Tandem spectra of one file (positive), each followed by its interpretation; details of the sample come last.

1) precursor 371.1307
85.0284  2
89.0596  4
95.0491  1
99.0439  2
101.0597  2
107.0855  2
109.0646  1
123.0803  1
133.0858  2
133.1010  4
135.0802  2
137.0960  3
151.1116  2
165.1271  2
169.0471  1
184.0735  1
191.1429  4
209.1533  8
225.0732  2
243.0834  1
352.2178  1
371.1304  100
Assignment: Ion C15H24NaO9+, likely [M+Na]+ of C15H24O9; structure open. Estimated probability 0.87. Retention time: 197 s.
Peaks: 371.1304: C15H24NaO9+ (precursor) | 243.0834: C9H16NaO6+ | 225.0732: C9H14NaO5+ | 209.1533: C13H21O2+ | 191.1429: C13H19O+ | 184.0735: C9H12O4+• | 169.0471: C6H10NaO4+ | 165.1271: C11H17O+ | 151.1116: C10H15O+ | 137.0960: C9H13O+ | 135.0802: C9H11O+ | 133.1010: C10H13+ | 133.0858: C6H13O3+ | 123.0803: C8H11O+ | 109.0646: C7H9O+ | 107.0855: C8H11+ | 101.0597: C5H9O2+ | 99.0439: C5H7O2+ | 95.0491: C6H7O+ | 89.0596: C4H9O2+ | 85.0284: C4H5O2+

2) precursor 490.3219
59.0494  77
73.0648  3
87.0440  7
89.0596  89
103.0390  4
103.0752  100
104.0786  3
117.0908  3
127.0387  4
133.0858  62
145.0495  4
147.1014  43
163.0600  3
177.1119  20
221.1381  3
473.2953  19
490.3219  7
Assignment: Likely COCCOCCOCCOCCOCCOCCOCCOCCOCCOCCO (C21H44O11, [M+NH4]+). Class: Organooxygen compounds. Estimated probability 0.73. Retention time: 198 s.
Structure candidates for C21H44O11 [M+NH4]+, most likely first: COCCOCCOCCOCCOCCOCCOCCOCCOCCOCCO: 0.73 | not listed: 0.27
Peaks: 490.3219: C21H48NO11+ (precursor) | 473.2953: C21H45O11+ | 177.1119: C8H17O4+ | 147.1014: C7H15O3+ (piece *CCOCCOCCOC) | 133.0858: C6H13O3+ | 127.0387: C6H7O3+ | 103.0752: C5H11O2+ (piece *CCOCCOC) | 89.0596: C4H9O2+ | 87.0440: C4H7O2+ | 59.0494: C3H7O+

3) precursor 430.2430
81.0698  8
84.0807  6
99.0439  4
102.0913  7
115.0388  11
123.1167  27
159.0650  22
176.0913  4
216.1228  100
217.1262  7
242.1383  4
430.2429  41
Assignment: Likely COC(=O)CCC(=O)OCCN1C(C)(C)CC(OC(=O)CCC(=O)OC)CC1(C)C (C21H35NO8, [M+H]+). Class: Carboxylic acids and derivatives. Estimated probability 0.78. Retention time: 200 s.
Structure candidates for C21H35NO8 [M+H]+, most likely first: COC(=O)CCC(=O)OCCN1C(C)(C)CC(OC(=O)CCC(=O)OC)CC1(C)C: 0.78 | not listed: 0.22
Peaks: 430.2429: C21H36NO8+ (precursor) | 216.1228: C10H18NO4+ | 176.0913: C7H14NO4+ | 159.0650: C7H11O4+ (piece *CCOC(=O)CCC(=O)OC) | 123.1167: C9H15+ | 115.0388: C5H7O3+ (piece *C(=O)CCC(=O)OC) | 102.0913: C5H12NO+ | 84.0807: C5H10N+ tetrahydropyridinium (piperidine type) | 81.0698: C6H9+

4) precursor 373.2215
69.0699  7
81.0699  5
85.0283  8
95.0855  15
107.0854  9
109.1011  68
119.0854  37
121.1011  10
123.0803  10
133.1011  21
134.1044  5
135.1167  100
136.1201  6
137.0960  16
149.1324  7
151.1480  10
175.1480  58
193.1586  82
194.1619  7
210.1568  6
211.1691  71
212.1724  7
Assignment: Ion C19H33O7+, likely [M+H]+ of C19H32O7; structure open. Class: Fatty Acyls. Estimated probability 0.98. Retention time: 201 s.
Structure candidates for C19H32O7 [M+H]+, most likely first: CC1=CC(=O)CC(C)(C)C1CCC(C)OC1OC(CO)C(O)C(O)C1O: 0.12 | not listed: 0.88
Peaks: 211.1691: C13H23O2+ | 193.1586: C13H21O+ | 175.1480: C13H19+ | 151.1480: C11H19+ | 149.1324: C11H17+ | 137.0960: C9H13O+ | 135.1167: C10H15+ | 133.1011: C10H13+ | 123.0803: C8H11O+ | 121.1011: C9H13+ | 119.0854: C9H11+ | 109.1011: C8H13+ | 107.0854: C8H11+ | 95.0855: C7H11+ | 85.0283: C4H5O2+ | 81.0699: C6H9+ | 69.0699: C5H9+

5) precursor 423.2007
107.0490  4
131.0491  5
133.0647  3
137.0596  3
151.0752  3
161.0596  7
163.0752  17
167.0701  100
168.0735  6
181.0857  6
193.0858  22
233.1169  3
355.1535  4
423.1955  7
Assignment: Tentatively 5,5'-Dimethoxysecoisolariciresinol, COc1cc(CC(CO)C(CO)Cc2cc(OC)c(O)c(OC)c2)cc(OC)c1O (C22H30O8, [M+H]+). Class: Dibenzylbutane lignans. Estimated probability 0.56. Retention time: 203 s.
Structure candidates for C22H30O8 [M+H]+, most likely first: 5,5'-Dimethoxysecoisolariciresinol, COc1cc(CC(CO)C(CO)Cc2cc(OC)c(O)c(OC)c2)cc(OC)c1O: 0.56 | COc1cc(CC(O)C(O)CC(O)CCc2cc(OC)c(O)c(OC)c2)ccc1O: 0.04 | not listed: 0.40
Peaks: 355.1535: C21H23O5+ | 193.0858: C11H13O3+ | 181.0857: C10H13O3+ | 167.0701: C9H11O3+ | 163.0752: C10H11O2+ | 161.0596: C10H9O2+ | 131.0491: C9H7O+ | 107.0490: C7H7O+

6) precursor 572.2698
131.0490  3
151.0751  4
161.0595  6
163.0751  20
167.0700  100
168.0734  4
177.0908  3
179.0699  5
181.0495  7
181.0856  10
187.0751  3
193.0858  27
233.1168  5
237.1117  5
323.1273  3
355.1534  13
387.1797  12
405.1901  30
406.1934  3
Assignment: [M+NH4]+ of C27H38O12; a weak lead is Ssioriside, COc1cc(CC(CO)C(COC2OCC(O)C(O)C2O)Cc2cc(OC)c(O)c(OC)c2)cc(OC)c1O or something close to it. Class: Lignan glycosides. Estimated probability 0.69. Retention time: 203 s.
Structure candidates for C27H38O12 [M+NH4]+, most likely first: Ssioriside, COc1cc(CC(CO)C(COC2OCC(O)C(O)C2O)Cc2cc(OC)c(O)c(OC)c2)cc(OC)c1O: 0.69 | not listed: 0.31
Peaks: 405.1901: C22H29O7+ | 237.1117: C13H17O4+ | 233.1168: C14H17O3+ | 193.0858: C11H13O3+ | 181.0856: C10H13O3+ | 181.0495: C9H9O4+ | 179.0699: C10H11O3+ | 167.0700: C9H11O3+ | 163.0751: C10H11O2+ | 161.0595: C10H9O2+ | 151.0751: C9H11O2+

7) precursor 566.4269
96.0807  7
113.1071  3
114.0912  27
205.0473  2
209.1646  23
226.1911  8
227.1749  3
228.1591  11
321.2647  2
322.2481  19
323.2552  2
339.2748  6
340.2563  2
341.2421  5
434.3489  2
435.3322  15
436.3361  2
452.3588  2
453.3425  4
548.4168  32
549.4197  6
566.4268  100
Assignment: Tentatively O=C1CCCCCNC(=O)CCCCCNC(=O)CCCCCNC(=O)CCCCCNC(=O)CCCCCN1 (C30H55N5O5, [M+H]+). Estimated probability 0.58. Retention time: 203 s.
Structure candidates for C30H55N5O5 [M+H]+, most likely first: O=C1CCCCCNC(=O)CCCCCNC(=O)CCCCCNC(=O)CCCCCNC(=O)CCCCCN1: 0.58 | not listed: 0.42
Peaks: 566.4268: C30H56N5O5+ (precursor) | 548.4168: C30H54N5O4+ | 453.3425: C24H45N4O4+ | 452.3588: C24H46N5O3+ | 435.3322: C24H43N4O3+ | 434.3489: C24H44N5O2+ | 341.2421: C18H33N2O4+ | 340.2563: C13H34N5O5+ | 339.2748: C18H35N4O2+ | 322.2481: C18H32N3O2+ | 321.2647: C18H33N4O+ | 228.1591: C12H22NO3+ | 227.1749: C12H23N2O2+ | 226.1911: C12H24N3O+ | 209.1646: C12H21N2O+ | 114.0912: C6H12NO+ | 113.1071: C6H13N2+ | 96.0807: C6H10N+

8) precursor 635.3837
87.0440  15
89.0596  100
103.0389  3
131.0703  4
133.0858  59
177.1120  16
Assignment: Likely HO-PEG14-OH, OCCOCCOCCOCCOCCOCCOCCOCCOCCOCCOCCOCCOCCOCCO (C28H58O15, [M+H]+). Class: Organooxygen compounds. Estimated probability 0.83. Retention time: 204 s.
Structure candidates for C28H58O15 [M+H]+, most likely first: HO-PEG14-OH, OCCOCCOCCOCCOCCOCCOCCOCCOCCOCCOCCOCCOCCOCCO: 0.83 | not listed: 0.17
Peaks: 177.1120: C8H17O4+ (piece *CCOCCOCCOCCO) | 133.0858: C6H13O3+ (piece *CCOCCOCCO) | 89.0596: C4H9O2+ (piece *CCOCCO) | 87.0440: C4H7O2+

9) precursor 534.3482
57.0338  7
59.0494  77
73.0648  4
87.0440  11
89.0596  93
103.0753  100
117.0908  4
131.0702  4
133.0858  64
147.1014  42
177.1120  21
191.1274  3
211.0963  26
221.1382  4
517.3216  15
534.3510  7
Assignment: Likely COCCOCCOCCOCCOCCOCCOCCOCCOCCOCCOCCO (C23H48O12, [M+NH4]+). Estimated probability 0.72. Retention time: 204 s.
Structure candidates for C23H48O12 [M+NH4]+, most likely first: COCCOCCOCCOCCOCCOCCOCCOCCOCCOCCOCCO: 0.72 | not listed: 0.28
Peaks: 534.3510: C23H52NO12+ (precursor) | 517.3216: C23H49O12+ | 221.1382: C10H21O5+ | 211.0963: C11H15O4+ | 177.1120: C8H17O4+ | 147.1014: C7H15O3+ (piece *CCOCCOCCOC) | 133.0858: C6H13O3+ | 117.0908: C6H13O2+ | 103.0753: C5H11O2+ (piece *CCOCCOC) | 89.0596: C4H9O2+ | 87.0440: C4H7O2+ | 59.0494: C3H7O+ | 57.0338: C3H5O+

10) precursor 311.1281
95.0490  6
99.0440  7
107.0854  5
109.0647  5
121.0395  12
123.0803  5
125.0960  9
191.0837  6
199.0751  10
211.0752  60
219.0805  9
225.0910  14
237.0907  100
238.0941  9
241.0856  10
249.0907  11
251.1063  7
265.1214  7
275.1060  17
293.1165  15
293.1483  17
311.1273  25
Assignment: Ion C19H19O4+, likely [M+H]+ of C19H18O4; structure open. Estimated probability 0.75. Retention time: 204 s.
Structure candidates for C19H18O4 [M+H]+, most likely first: O=C1C=CCCc2ccc(O)c(c2)-c2cc(ccc2O)CC1O: 0.04 | O=C1Cc2ccc(O)c(c2)-c2cc(ccc2O)CCCC2OC12: 0.04 | O=C1CCc2ccc(O)c(c2)-c2cc(ccc2O)CCC2OC12: 0.04 | O=C1C=CC(O)Cc2ccc(O)c(c2)-c2cc(ccc2O)CC1: 0.03 | not listed: 0.85
Peaks: 311.1273: C19H19O4+ (precursor) | 293.1165: C19H17O3+ | 275.1060: C19H15O2+ | 265.1214: C18H17O2+ | 251.1063: C17H15O2+ | 249.0907: C17H13O2+ | 241.0856: C15H13O3+ | 237.0907: C16H13O2+ | 225.0910: C15H13O2+ | 219.0805: C16H11O+ | 211.0752: C14H11O2+ | 199.0751: C13H11O2+ | 125.0960: C8H13O+ | 123.0803: C8H11O+ | 109.0647: C7H9O+ | 107.0854: C8H11+ | 99.0440: C5H7O2+ | 95.0490: C6H7O+

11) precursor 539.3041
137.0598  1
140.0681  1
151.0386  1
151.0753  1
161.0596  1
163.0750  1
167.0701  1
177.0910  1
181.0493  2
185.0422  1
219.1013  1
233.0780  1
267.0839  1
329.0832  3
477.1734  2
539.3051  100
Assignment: Best ion formula, uncertain: C23H48NaO12+. Class: Organooxygen compounds. This ion alone may not settle the call. Estimated probability 0.90. Retention time: 206 s.
Peaks: 539.3051: C23H48NaO12+ (precursor) | 219.1013: C13H15O3+ | 181.0493: C9H9O4+ | 177.0910: C11H13O2+ | 167.0701: C9H11O3+ | 163.0750: C10H11O2+ | 161.0596: C10H9O2+ | 151.0753: C9H11O2+ | 151.0386: C8H7O3+ | 137.0598: C8H9O2+

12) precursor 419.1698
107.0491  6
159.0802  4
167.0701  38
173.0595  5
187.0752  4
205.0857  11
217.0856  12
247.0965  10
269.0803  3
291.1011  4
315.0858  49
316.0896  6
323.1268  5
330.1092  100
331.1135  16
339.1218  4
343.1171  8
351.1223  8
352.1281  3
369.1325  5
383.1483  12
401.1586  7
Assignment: [M+H]+ of C22H26O8; probably syringaresinol, COc1cc(C2OCC3C(c4cc(OC)c(O)c(OC)c4)OCC23)cc(OC)c1O or a near isomer. Estimated probability 0.80. Retention time: 206 s.
Structure candidates for C22H26O8 [M+H]+, most likely first: syringaresinol, COc1cc(C2OCC3C(c4cc(OC)c(O)c(OC)c4)OCC23)cc(OC)c1O: 0.43 | not listed: 0.57
Peaks: 401.1586: C22H25O7+ | 383.1483: C22H23O6+ | 369.1325: C21H21O6+ | 351.1223: C21H19O5+ | 343.1171: C19H19O6+ | 330.1092: C18H18O6+• | 323.1268: C20H19O4+ | 315.0858: C17H15O6+ | 291.1011: C19H15O3+ | 247.0965: C14H15O4+ | 217.0856: C13H13O3+ | 205.0857: C12H13O3+ | 173.0595: C11H9O2+ | 167.0701: C9H11O3+ | 107.0491: C7H7O+

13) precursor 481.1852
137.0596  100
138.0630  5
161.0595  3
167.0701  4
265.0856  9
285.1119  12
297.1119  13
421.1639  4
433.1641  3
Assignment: Best ion formula, uncertain: C27H29O8+. Estimated probability 0.86. Retention time: 206 s.
Peaks: 421.1639: C25H25O6+ | 297.1119: C18H17O4+ | 285.1119: C17H17O4+ | 265.0856: C17H13O3+ | 137.0596: C8H9O2+

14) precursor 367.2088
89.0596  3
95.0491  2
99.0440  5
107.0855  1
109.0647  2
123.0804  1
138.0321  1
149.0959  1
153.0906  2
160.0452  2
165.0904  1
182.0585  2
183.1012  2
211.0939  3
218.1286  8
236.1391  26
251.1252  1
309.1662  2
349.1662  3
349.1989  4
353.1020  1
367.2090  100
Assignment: Composition C18H32NaO6+; not identified further. Retention time: 206 s.

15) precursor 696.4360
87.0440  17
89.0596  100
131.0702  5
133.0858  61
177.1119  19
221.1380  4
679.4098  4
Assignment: Likely HO-PEG15-OH, OCCOCCOCCOCCOCCOCCOCCOCCOCCOCCOCCOCCOCCOCCOCCO (C30H62O16, [M+NH4]+). Class: Organooxygen compounds. Estimated probability 0.89. Retention time: 207 s.
Structure candidates for C30H62O16 [M+NH4]+, most likely first: HO-PEG15-OH, OCCOCCOCCOCCOCCOCCOCCOCCOCCOCCOCCOCCOCCOCCOCCO: 0.89 | not listed: 0.11
Peaks: 679.4098: C30H63O16+ | 177.1119: C8H17O4+ (piece *CCOCCOCCOCCO) | 133.0858: C6H13O3+ (piece *CCOCCOCCO) | 131.0702: C6H11O3+ | 89.0596: C4H9O2+ (piece *CCOCCO) | 87.0440: C4H7O2+

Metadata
Instrument: Q Exactive
Preparation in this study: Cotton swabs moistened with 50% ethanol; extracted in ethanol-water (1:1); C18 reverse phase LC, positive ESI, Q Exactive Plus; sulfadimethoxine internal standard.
Method: C18 positive ESI Q Exactive Plus
Run type: pooled QC
Title: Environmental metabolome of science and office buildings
